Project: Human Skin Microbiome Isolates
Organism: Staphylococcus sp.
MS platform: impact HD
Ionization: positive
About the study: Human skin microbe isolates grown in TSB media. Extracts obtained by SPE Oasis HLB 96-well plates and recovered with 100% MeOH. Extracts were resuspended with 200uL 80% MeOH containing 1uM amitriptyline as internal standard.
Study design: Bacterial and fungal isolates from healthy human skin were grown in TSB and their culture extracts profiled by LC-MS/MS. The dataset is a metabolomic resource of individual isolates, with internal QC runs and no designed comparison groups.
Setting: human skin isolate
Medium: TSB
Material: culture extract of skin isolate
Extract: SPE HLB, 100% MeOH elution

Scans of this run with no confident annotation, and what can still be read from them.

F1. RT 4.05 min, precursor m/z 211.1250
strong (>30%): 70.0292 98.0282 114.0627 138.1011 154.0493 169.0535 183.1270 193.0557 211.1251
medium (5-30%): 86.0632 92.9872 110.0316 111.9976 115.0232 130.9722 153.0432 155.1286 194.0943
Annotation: Not annotated.

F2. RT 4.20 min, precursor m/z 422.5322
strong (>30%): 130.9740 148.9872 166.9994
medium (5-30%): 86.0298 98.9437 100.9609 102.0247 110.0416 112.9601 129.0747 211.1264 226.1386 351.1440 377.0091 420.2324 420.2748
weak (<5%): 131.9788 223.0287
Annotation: Likely inorganic or metal-containing ion.

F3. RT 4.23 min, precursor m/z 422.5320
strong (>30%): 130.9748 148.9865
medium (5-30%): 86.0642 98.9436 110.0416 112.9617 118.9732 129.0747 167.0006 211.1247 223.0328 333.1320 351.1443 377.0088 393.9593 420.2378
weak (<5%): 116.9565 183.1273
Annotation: Likely inorganic or metal-containing ion.

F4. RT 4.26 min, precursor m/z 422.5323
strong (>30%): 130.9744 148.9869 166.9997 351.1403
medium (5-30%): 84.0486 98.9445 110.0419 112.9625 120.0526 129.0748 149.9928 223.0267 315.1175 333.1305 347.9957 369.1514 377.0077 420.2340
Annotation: Likely inorganic or metal-containing ion. This scan alone may not settle the call.

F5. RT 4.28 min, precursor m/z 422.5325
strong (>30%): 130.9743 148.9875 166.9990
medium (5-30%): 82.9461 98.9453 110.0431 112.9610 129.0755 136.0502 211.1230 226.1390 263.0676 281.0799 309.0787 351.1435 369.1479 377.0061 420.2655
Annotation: Likely inorganic or metal-containing ion.

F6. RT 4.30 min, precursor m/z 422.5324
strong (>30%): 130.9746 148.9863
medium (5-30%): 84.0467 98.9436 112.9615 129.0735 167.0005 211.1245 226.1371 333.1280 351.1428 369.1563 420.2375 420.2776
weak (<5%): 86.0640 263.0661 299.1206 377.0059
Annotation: Likely inorganic or metal-containing ion.

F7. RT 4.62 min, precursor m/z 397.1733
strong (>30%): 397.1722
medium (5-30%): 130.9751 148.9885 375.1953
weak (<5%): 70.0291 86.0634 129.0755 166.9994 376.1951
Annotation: Tentative composition C20H26N2NaO5+. This scan alone may not settle the call.

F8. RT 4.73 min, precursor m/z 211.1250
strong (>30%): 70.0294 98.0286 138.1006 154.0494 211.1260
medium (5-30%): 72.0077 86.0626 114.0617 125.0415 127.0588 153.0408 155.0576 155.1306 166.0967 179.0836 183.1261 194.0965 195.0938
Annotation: Unknown.
